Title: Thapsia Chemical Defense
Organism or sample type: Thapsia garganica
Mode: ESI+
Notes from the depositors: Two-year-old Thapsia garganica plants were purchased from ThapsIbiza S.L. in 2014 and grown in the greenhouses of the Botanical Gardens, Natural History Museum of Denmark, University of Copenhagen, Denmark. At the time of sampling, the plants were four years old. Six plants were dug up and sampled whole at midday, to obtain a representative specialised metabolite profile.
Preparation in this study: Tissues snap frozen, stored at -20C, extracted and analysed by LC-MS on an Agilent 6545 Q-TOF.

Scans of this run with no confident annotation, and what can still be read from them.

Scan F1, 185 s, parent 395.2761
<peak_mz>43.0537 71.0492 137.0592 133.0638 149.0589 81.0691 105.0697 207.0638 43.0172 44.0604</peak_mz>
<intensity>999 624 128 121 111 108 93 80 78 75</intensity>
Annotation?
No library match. Ranked ion formulas (unconfirmed): C23H39O5+, score 0.20. By mass alone: 105.0697 C8H9+, 43.0537 C3H7+, 43.0172 C2H3O+.

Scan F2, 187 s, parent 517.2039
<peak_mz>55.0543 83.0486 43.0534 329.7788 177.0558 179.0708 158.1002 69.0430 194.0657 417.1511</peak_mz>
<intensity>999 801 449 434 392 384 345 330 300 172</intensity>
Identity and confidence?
Tentative composition C25H34NaO10+. Confidence 0.57.
Peaks:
- 179.0708: C10H11O3+
- 83.0486: C5H7O+
- 55.0543: C4H7+
- 43.0534: C3H7+

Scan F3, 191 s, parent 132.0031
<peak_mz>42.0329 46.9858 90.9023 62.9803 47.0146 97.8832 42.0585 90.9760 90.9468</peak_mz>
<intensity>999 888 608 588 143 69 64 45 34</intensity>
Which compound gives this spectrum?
Reads as inorganic or metal-containing ion. Confidence 0.80.
